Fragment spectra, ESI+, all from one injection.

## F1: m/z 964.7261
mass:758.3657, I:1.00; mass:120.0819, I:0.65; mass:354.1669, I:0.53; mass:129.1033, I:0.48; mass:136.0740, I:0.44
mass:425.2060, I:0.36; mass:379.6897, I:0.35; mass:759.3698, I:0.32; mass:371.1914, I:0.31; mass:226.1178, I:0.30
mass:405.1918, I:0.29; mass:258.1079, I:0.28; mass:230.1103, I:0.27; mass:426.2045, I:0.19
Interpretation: Fragments with one fitting formula: 129.1033 C6H13N2O+. Elutes at 246 s.

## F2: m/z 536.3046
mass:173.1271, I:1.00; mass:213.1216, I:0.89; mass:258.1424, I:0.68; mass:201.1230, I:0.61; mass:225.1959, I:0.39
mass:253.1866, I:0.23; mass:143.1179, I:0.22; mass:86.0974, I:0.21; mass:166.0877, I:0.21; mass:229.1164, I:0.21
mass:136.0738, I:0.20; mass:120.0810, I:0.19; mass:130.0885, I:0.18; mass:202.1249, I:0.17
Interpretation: Fragments with one fitting formula: 86.0974 C5H12N+. Elutes at 229 s.

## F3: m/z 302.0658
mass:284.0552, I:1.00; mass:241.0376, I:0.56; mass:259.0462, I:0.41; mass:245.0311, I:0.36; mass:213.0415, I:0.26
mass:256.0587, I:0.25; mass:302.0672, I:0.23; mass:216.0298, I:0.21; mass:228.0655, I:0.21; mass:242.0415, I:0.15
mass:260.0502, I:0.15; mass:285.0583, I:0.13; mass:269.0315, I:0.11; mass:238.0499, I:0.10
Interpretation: Best ion formula, uncertain: C15H12NO6+. This scan alone may not settle the call. Elutes at 241 s.
Candidates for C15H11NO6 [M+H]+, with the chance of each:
  COc1c(O)cc2oc3cc(C)ncc3c(=O)c2c1C(=O)O, p=11%
  not listed, p=89%
Peak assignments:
  216.0298 = C11H6NO4+
  228.0655 = C13H10NO3+
  238.0499 = C14H8NO3+
  256.0587 = C14H10NO4+
  284.0552 = C15H10NO5+
  302.0672 = C15H12NO6+ (precursor)

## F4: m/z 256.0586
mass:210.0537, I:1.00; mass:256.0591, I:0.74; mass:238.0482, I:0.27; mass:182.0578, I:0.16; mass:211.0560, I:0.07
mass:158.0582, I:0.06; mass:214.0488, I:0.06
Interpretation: Likely formula C14H9NO4 ([M+H]+, ion C14H10NO4+). Elutes at 261 s.
Peak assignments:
  158.0582 = C10H8NO+
  182.0578 = C12H8NO+
  210.0537 = C13H8NO2+
  214.0488 = C12H8NO3+
  238.0482 = C14H8NO3+
  256.0591 = C14H10NO4+ (precursor)

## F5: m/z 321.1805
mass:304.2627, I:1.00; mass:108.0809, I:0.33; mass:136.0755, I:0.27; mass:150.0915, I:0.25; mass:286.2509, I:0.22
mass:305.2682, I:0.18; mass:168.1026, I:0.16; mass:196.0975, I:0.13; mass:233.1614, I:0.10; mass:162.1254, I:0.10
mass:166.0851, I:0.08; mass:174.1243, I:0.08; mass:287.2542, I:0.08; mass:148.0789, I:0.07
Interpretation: Best ion formula, uncertain: C17H25N2O4+. This scan alone may not settle the call. Much of the strong signal is not assigned to this ion. Elutes at 238 s.

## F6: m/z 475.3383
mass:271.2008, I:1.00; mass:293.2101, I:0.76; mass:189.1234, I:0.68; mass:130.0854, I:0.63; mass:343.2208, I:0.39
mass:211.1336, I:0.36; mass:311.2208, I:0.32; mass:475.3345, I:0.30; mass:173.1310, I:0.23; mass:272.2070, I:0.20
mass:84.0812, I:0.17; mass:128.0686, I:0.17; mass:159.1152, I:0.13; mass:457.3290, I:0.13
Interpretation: Mass differences fit H2O to 457.3290. Fragments with one fitting formula: 84.0812 C5H10N+. Elutes at 233 s.

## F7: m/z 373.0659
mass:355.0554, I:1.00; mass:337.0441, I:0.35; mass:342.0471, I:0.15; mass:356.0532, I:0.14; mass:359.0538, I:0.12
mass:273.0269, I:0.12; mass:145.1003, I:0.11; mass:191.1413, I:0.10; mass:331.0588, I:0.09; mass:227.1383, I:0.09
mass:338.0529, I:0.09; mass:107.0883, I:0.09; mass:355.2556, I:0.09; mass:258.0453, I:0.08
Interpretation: Mass differences fit H2O to 355.0554, 2 H2O to 337.0441. Elutes at 251 s.

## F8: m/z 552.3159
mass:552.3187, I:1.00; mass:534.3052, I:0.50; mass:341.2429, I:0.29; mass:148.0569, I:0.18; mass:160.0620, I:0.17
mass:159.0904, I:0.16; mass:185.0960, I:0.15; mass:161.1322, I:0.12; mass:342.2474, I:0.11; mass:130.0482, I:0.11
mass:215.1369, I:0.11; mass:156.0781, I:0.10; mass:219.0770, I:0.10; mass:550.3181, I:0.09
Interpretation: Mass differences fit H2O to 534.3052. Elutes at 243 s.

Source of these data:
Species: Mus musculus
Mass spectrometer: impact
Run details: material: caecum tissue; extract: methanol-water (1:1); health: healthy; method: C18 RP-UHPLC, Bruker Maxis Impact, positive ESI
Study: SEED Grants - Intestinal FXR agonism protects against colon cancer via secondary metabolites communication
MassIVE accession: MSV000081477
